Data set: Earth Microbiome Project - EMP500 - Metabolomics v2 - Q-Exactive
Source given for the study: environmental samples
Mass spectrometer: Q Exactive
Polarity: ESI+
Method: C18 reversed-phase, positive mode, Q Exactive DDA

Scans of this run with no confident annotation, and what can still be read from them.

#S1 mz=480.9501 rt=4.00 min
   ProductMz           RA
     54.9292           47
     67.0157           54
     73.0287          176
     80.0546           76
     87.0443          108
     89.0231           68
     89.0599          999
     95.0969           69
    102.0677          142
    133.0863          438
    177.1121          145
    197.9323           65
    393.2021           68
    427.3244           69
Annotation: By mass alone: 133.0863 C6H13O3+, 89.0599 C4H9O2+, 89.0231 C3H5O3+, 87.0443 C4H7O2+, 73.0287 C3H5O2+. Often a marker: 133.0863 (polyethylene glycol unit), 89.0599 (polyethylene glycol unit); isomers are possible. No formula scored well. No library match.

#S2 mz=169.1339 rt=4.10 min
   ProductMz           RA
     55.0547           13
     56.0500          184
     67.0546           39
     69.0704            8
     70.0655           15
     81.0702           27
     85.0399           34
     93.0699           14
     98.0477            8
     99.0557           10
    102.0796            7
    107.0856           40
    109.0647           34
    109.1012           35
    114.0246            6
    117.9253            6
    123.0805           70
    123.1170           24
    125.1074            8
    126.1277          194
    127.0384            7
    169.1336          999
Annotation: C9H17N2O+; most likely C9H16N2O as [M+H]+. No structure assigned. Estimated probability 0.74.
Peaks: m/z 169.1336 precursor; m/z 126.1277 C8H16N+ (HNCO lost); m/z 123.0805 C8H11O+ (CH6N2 lost); m/z 109.1012 C8H13+ (CH4N2O lost); m/z 109.0647 C7H9O+ (C2H8N2 lost); m/z 107.0856 C8H11+ (CH6N2O lost); m/z 99.0557 C4H7N2O+ (C5H10 lost); m/z 93.0699 C7H9+ (C2H8N2O lost); m/z 85.0399 C3H5N2O+ (C6H12 lost); m/z 81.0702 C6H9+ (C3H8N2O lost); m/z 70.0655 C4H8N+ (C5H9NO lost); m/z 69.0704 C5H9+; m/z 67.0546 C5H7+; m/z 56.0500 C3H6N+; m/z 55.0547 C4H7+

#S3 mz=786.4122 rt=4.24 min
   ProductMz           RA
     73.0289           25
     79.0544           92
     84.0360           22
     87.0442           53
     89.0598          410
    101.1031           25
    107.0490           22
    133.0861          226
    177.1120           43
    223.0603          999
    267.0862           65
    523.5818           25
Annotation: By mass alone: 133.0861 C6H13O3+, 89.0598 C4H9O2+, 87.0442 C4H7O2+, 79.0544 C6H7+. Often a marker: 133.0861 (polyethylene glycol unit), 89.0598 (polyethylene glycol unit); isomers are possible. No formula scored well. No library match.

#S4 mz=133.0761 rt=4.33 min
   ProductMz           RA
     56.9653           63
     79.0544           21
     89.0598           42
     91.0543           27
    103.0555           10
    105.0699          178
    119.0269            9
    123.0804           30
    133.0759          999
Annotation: Ion formula C8H9N2+; adduct and structure open.

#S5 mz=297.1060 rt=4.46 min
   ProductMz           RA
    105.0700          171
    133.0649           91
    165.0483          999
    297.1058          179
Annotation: Best ion formula, uncertain: C17H17N2OS+. Estimated probability 0.89.
Peaks: m/z 297.1058 precursor; m/z 165.0483 C8H9N2S+; m/z 133.0649 C9H9O+; m/z 105.0700 C8H9+

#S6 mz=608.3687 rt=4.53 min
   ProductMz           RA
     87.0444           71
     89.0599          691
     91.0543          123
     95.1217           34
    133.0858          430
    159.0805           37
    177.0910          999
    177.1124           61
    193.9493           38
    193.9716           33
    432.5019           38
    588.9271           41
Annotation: By mass alone: 133.0858 C6H13O3+, 91.0543 C7H7+, 89.0599 C4H9O2+, 87.0444 C4H7O2+. Often a marker: 133.0858 (polyethylene glycol unit), 89.0599 (polyethylene glycol unit); isomers are possible. No formula scored well. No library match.

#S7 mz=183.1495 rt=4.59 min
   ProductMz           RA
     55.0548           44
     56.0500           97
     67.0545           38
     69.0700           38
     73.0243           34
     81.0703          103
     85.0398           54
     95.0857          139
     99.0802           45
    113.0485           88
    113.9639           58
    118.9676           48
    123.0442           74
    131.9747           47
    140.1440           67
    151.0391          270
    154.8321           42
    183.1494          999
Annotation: Mass differences fit HNCO to 140.1440. By mass alone: 140.1440 C9H18N+, 95.0857 C7H11+, 85.0398 C3H5N2O+, 81.0703 C6H9+, 69.0700 C5H9+, 67.0545 C5H7+, 56.0500 C3H6N+, 55.0548 C4H7+. No formula scored well. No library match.

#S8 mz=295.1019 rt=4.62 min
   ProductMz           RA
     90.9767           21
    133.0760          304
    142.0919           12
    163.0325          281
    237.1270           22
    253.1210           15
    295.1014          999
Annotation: Best ion formula, uncertain: C16H15N4S+. Estimated probability 0.73.
Peaks: m/z 295.1014 precursor; m/z 163.0325 C8H7N2S+; m/z 133.0760 C8H9N2+

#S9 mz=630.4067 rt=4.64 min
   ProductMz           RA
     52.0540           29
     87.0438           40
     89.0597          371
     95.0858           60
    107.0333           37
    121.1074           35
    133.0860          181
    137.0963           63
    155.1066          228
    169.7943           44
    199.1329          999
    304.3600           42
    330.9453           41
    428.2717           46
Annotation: Best ion formula, uncertain: C29H60NO13+. Estimated probability 0.54.
Peaks: m/z 199.1329 C11H19O3+; m/z 155.1066 C9H15O2+; m/z 137.0963 C9H13O+; m/z 133.0860 C6H13O3+; m/z 95.0858 C7H11+; m/z 89.0597 C4H9O2+; m/z 87.0438 C4H7O2+

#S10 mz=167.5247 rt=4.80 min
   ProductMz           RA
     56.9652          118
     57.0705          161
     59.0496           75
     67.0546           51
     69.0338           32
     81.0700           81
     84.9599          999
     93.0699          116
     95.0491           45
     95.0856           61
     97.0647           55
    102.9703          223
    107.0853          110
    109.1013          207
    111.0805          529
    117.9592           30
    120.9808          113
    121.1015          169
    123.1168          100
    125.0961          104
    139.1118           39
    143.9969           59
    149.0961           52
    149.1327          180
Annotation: No formula scored well. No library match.

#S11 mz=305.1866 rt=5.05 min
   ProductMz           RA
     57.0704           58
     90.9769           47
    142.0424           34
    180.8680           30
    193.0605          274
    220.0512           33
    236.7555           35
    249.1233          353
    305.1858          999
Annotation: C17H25N2O3+; most likely C17H24N2O3 as [M+H]+. No structure assigned. Estimated probability 0.85.
Structure candidates for C17H24N2O3 [M+H]+, most likely first: Tilisolol, Cn1cc(OCC(O)CNC(C)(C)C)c2ccccc2c1=O (44%); 5-(3,5-ditert-butyl-4-hydroxyphenyl)imidazolidine-2,4-dione, CC(C)(C)c1cc(C2NC(=O)NC2=O)cc(C(C)(C)C)c1O (3%); something else (53%)
Peaks: m/z 305.1858 precursor; m/z 249.1233 C13H17N2O3+ (C4H8 lost); m/z 193.0605 C9H9N2O3+; m/z 57.0704 C4H9+

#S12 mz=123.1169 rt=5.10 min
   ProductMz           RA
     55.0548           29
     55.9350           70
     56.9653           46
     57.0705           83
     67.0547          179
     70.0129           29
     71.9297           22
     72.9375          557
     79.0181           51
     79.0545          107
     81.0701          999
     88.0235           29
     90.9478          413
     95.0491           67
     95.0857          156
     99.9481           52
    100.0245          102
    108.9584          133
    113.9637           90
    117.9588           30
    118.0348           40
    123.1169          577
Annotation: Ion formula C9H15+; adduct and structure open. A better scan would help confirm this. Estimated probability 0.98.
Peaks: m/z 123.1169 precursor; m/z 95.0857 C7H11+ (C2H4 lost); m/z 81.0701 C6H9+ (C3H6 lost); m/z 79.0545 C6H7+ (C3H8 lost); m/z 67.0547 C5H7+ (C4H8 lost); m/z 57.0705 C4H9+ (C5H6 lost)

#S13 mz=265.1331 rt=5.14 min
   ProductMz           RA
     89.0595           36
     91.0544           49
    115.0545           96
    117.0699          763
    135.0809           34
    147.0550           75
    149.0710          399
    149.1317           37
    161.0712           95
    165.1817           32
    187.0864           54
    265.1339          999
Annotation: Candidate ion formulas, none certain: C17H17N2O+ 0.87. The first would be C17H16N2O as [M+H]+. If C17H17N2O+: main product ions: 187.0864 C11H11N2O+, 161.0712 C9H9N2O+, 149.0710 C8H9N2O+, 147.0550 C8H7N2O+, 135.0809 C9H11O+, 117.0699 C9H9+, 115.0545 C9H7+, 91.0544 C7H7+. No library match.

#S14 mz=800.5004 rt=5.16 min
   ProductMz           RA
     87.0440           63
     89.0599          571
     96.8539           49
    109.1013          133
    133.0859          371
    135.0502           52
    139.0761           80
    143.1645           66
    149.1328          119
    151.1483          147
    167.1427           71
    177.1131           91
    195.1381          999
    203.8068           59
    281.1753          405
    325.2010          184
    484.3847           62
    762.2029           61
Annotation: By mass alone: 151.1483 C11H19+, 149.1328 C11H17+, 139.0761 C8H11O2+, 133.0859 C6H13O3+, 109.1013 C8H13+, 89.0599 C4H9O2+, 87.0440 C4H7O2+. Often a marker: 133.0859 (polyethylene glycol unit), 89.0599 (polyethylene glycol unit); isomers are possible. No formula scored well. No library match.

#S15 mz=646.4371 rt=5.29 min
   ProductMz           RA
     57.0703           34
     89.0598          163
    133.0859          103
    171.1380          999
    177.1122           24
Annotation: Likely CCCCCCCC(=O)OCCOCCOCCOCCOCCOCCOCCOCCOCCOCCOCCO (C30H60O13, [M+NH4]+). Likely class: Fatty Acyls. Estimated probability 0.72.
Structure candidates for C30H60O13 [M+NH4]+, most likely first: CCCCCCCC(=O)OCCOCCOCCOCCOCCOCCOCCOCCOCCOCCOCCO (72%); CCCCC(CC)C(=O)OCCOCCOCCOCCOCCOCCOCCOCCOCCOCCOCCO (7%); something else (21%)
Peaks: m/z 171.1380 C10H19O2+ from *CCOC(=O)CCCCCCC; m/z 133.0859 C6H13O3+ from *CCOCCOCCO; m/z 89.0598 C4H9O2+ from *CCOCCO

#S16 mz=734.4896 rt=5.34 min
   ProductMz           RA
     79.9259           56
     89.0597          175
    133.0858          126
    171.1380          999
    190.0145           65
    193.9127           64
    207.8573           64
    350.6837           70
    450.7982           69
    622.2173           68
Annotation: Likely CCCCCCCC(=O)OCCOCCOCCOCCOCCOCCOCCOCCOCCOCCOCCOCCOCCO (C34H68O15, [M+NH4]+). Estimated probability 0.70.
Structure candidates for C34H68O15 [M+NH4]+, most likely first: CCCCCCCC(=O)OCCOCCOCCOCCOCCOCCOCCOCCOCCOCCOCCOCCOCCO (70%); CCCCC(CC)C(=O)OCCOCCOCCOCCOCCOCCOCCOCCOCCOCCOCCOCCOCCO (4%); something else (26%)
Peaks: m/z 171.1380 C10H19O2+ from *CCOC(=O)CCCCCCC; m/z 133.0858 C6H13O3+ from *CCOCCOCCO; m/z 89.0597 C4H9O2+ from *CCOCCO

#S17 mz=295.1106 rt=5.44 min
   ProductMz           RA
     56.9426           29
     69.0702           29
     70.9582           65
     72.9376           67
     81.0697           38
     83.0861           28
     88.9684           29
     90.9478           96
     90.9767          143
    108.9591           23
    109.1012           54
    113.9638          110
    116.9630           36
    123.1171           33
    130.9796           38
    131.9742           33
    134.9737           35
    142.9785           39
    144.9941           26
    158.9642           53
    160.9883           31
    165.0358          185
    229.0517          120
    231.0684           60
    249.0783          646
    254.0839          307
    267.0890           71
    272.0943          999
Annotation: Reads as iron adduct ion (FeC13H23N2O2+). Estimated probability 0.70.

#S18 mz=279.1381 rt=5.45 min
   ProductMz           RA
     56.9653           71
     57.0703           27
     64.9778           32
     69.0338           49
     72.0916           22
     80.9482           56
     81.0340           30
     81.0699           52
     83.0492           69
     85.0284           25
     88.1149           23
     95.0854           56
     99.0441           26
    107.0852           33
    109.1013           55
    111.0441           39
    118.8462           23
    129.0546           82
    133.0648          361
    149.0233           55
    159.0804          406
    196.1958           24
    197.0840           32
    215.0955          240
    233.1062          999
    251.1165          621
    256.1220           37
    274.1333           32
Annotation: Ion formula C19H19O2+; adduct and structure open. A better scan would help confirm this. Much of the strong signal is not assigned to this ion.

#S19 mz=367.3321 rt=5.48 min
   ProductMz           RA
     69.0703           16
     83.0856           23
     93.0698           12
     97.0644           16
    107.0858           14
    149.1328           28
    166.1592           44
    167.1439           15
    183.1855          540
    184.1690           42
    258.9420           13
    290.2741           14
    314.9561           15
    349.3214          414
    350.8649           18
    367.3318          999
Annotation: Likely 1,13-diazacyclotetracosane-2,14-dione, O=C1CCCCCCCCCCNC(=O)CCCCCCCCCCN1 (C22H42N2O2, [M+H]+). Likely class: Lactams. Estimated probability 0.77.
Structure candidates for C22H42N2O2 [M+H]+, most likely first: 1,13-diazacyclotetracosane-2,14-dione, O=C1CCCCCCCCCCNC(=O)CCCCCCCCCCN1 (77%); something else (23%)
Peaks: m/z 367.3318 precursor; m/z 349.3214 C22H41N2O+ (H2O lost); m/z 184.1690 C11H22NO+; m/z 183.1855 C11H23N2+; m/z 166.1592 C11H20N+; m/z 149.1328 C11H17+; m/z 83.0856 C6H11+
